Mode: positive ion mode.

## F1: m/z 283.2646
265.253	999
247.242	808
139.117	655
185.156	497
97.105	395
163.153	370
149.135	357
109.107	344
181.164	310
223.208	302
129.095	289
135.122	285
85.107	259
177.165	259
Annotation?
Ion formula C18H35O2+; adduct and structure open. Much of the strong signal is not assigned to this ion. Eluted at 7.6 min.

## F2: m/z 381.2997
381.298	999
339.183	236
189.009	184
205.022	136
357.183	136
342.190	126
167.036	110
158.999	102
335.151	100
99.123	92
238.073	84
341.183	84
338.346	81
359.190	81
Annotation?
Best ion formula, uncertain: C23H41O4+. This scan alone may not settle the call. Much of the strong signal is not assigned to this ion. Eluted at 7.6 min.

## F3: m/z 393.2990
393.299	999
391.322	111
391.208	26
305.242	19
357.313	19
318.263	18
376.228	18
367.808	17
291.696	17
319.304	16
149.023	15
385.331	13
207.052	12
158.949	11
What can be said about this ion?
Best ion formula, uncertain: C24H41O4+. This scan alone may not settle the call. Eluted at 7.7 min.

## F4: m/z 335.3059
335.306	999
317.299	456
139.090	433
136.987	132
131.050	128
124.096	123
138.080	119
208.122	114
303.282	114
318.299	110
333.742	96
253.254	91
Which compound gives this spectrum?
Best ion formula, uncertain: C21H39N2O+. This scan alone may not settle the call. Eluted at 7.8 min.

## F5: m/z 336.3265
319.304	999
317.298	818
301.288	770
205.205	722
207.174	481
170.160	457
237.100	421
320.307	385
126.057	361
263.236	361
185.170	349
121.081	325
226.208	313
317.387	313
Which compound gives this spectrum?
Mass differences fit H2O + NH3 to 301.288. Eluted at 7.8 min.

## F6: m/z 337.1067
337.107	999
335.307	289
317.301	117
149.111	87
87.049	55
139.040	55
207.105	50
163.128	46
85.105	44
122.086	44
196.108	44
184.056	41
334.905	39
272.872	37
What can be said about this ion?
Best ion formula, uncertain: C18H18NaO5+. This scan alone may not settle the call. Eluted at 8.0 min.

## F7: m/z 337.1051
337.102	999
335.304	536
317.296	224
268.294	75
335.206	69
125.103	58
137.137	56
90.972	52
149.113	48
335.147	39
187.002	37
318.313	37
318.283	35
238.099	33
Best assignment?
Best ion formula, uncertain: C18H18NaO5+. This scan alone may not settle the call. Eluted at 8.0 min.

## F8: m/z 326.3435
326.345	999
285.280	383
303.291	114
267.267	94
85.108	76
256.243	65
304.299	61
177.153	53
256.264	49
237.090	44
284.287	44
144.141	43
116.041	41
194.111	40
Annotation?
Best ion formula, uncertain: C21H44NO+. This scan alone may not settle the call. Eluted at 8.0 min.

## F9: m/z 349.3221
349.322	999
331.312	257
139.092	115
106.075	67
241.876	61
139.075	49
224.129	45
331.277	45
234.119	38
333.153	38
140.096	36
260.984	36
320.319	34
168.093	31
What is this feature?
Best ion formula, uncertain: C22H41N2O+. This scan alone may not settle the call. Eluted at 8.1 min.

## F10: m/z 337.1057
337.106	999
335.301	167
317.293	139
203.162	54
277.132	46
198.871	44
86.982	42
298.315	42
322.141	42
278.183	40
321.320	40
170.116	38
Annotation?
Best ion formula, uncertain: C18H18NaO5+. This scan alone may not settle the call. Eluted at 8.1 min.

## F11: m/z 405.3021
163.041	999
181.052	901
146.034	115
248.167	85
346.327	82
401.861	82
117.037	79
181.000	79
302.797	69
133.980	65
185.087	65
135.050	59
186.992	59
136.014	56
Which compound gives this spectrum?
Best ion formula, uncertain: C25H41O4+. This scan alone may not settle the call. Much of the strong signal is not assigned to this ion. Eluted at 8.1 min.

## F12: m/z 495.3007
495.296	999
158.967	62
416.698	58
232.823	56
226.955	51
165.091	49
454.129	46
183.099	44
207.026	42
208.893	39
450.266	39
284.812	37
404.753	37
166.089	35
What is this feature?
Ion formula C29H45NaO3P+; adduct and structure open. This ion alone may not settle the call. Eluted at 8.2 min.

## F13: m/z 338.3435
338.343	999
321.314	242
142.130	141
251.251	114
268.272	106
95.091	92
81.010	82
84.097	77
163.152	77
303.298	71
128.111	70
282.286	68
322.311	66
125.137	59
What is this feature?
Best ion formula, uncertain: C22H44NO+. Eluted at 8.2 min.

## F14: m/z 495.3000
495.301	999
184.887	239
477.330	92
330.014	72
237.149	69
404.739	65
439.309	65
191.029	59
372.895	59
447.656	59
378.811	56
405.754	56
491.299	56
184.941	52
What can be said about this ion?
Ion formula C29H45NaO3P+; adduct and structure open. This ion alone may not settle the call. Eluted at 8.2 min.

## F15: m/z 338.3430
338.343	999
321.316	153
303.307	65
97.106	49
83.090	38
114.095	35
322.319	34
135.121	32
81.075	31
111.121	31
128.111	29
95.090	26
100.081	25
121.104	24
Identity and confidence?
Ion formula C22H44NO+; adduct and structure open. This scan alone may not settle the call. Eluted at 8.3 min.

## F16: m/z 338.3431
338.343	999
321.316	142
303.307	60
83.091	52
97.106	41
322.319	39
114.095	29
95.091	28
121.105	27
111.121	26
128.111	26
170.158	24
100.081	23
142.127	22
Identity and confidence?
Ion formula C22H44NO+; adduct and structure open. This scan alone may not settle the call. Eluted at 8.3 min.

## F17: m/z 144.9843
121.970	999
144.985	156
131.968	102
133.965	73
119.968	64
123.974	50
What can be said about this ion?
Best ion formula, uncertain: C5H2N2NaS+. This scan alone may not settle the call. Much of the strong signal is not assigned to this ion. Eluted at 8.4 min.

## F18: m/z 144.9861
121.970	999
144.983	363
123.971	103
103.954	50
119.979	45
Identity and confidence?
Best ion formula, uncertain: C5H2N2NaS+. Much of the strong signal is not assigned to this ion. Eluted at 8.4 min.

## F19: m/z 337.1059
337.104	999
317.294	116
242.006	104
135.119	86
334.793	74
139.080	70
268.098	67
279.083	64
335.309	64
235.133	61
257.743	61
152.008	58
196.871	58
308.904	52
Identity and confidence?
Best ion formula, uncertain: C18H18NaO5+. This scan alone may not settle the call. Eluted at 8.5 min.

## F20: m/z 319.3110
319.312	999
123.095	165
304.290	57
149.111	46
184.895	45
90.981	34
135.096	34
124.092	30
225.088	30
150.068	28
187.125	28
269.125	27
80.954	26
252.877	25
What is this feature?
Best ion formula, uncertain: C21H39N2+. This scan alone may not settle the call. Eluted at 8.7 min.

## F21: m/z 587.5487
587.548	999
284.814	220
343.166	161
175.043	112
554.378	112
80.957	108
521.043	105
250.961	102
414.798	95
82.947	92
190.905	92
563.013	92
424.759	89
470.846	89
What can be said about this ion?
Best ion formula, uncertain: C36H72N2NaO2+. This ion alone may not settle the call. Eluted at 8.8 min.

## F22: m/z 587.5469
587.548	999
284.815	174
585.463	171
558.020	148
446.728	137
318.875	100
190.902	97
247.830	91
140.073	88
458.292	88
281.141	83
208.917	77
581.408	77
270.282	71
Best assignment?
Best ion formula, uncertain: C36H72N2NaO2+. This ion alone may not settle the call. Eluted at 8.8 min.

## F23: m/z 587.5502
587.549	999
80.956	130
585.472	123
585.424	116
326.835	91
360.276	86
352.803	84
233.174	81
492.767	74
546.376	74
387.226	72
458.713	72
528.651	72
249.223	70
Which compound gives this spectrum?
Best ion formula, uncertain: C36H72N2NaO2+. This ion alone may not settle the call. Eluted at 8.8 min.

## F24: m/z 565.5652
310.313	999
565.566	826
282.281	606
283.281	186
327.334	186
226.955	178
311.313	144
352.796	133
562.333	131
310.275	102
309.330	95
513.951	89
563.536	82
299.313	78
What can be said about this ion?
Best ion formula, uncertain: C36H73N2O2+. Eluted at 8.8 min.

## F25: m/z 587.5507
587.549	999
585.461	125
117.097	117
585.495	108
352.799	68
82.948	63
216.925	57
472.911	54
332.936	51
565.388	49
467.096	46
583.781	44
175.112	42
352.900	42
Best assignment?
Best ion formula, uncertain: C36H72N2NaO2+. This ion alone may not settle the call. Eluted at 8.8 min.

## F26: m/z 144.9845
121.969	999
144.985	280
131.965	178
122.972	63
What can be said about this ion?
Best ion formula, uncertain: C5H2N2NaS+. This scan alone may not settle the call. Much of the strong signal is not assigned to this ion. Eluted at 8.9 min.

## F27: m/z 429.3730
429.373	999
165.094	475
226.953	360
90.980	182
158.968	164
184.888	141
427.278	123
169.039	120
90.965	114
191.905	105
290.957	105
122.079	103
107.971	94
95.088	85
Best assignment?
Ion formula C29H49O2+; adduct and structure open. This scan alone may not settle the call. Much of the strong signal is not assigned to this ion. Eluted at 9.1 min.

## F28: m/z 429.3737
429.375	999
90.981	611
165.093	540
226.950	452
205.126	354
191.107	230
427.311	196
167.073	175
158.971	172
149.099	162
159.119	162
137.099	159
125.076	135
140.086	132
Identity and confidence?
Best ion formula, uncertain: C29H49O2+. Much of the strong signal is not assigned to this ion. Eluted at 9.1 min.

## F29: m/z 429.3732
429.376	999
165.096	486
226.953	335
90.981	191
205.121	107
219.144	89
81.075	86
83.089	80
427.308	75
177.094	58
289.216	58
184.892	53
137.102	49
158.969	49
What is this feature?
Best ion formula, uncertain: C29H49O2+. Eluted at 9.1 min.

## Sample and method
Organism or sample type: Homo sapiens
MS platform: impact
Time: day 24
Extract: ethanol-water (9:1)
Material: feces
Method: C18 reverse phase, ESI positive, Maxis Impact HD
Clinical group: healthy
Project: Malawi Legume Study
Tags: Stool, metabolomics
MassIVE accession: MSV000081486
